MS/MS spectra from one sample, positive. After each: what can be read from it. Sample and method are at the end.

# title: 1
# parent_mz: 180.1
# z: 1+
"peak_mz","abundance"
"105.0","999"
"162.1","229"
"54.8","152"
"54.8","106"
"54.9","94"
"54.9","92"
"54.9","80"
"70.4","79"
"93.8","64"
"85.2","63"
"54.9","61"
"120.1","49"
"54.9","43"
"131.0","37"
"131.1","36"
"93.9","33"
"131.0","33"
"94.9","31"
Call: [M+H]+ of C9H9NO3; best candidate, uncertain: Hippuric acid, O=C(O)CNC(=O)c1ccccc1. Likely class: Benzene and substituted derivatives. This scan alone may not settle the call. Confidence 0.70. It comes off at 3 s.
Chance of each structure for C9H9NO3 [M+H]+: Hippuric acid, O=C(O)CNC(=O)c1ccccc1 0.70; something else 0.30

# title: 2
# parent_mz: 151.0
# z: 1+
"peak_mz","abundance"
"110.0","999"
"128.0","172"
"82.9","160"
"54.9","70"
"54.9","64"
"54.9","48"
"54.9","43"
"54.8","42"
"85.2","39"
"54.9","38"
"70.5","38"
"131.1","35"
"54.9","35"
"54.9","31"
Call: Tentative composition C6H8NaO3+. This ion alone may not settle the call. It comes off at 55 s.

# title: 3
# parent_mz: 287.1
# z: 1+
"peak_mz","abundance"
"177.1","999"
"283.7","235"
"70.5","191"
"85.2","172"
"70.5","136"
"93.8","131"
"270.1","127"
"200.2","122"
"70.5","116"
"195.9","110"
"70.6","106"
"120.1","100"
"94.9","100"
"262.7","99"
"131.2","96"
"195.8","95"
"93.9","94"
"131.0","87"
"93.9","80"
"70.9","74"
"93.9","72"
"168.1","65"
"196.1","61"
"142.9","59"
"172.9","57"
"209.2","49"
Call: Tentative composition C9H21O6P2+. This scan alone may not settle the call. It comes off at 75 s.

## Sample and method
Organism or sample type: Homo sapiens
MS platform: LTQ Orbitrap
Method: positive ionization, DDA, LTQ Orbitrap
Treatment: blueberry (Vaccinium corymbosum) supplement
Material: urine
Time: 60 min
Study: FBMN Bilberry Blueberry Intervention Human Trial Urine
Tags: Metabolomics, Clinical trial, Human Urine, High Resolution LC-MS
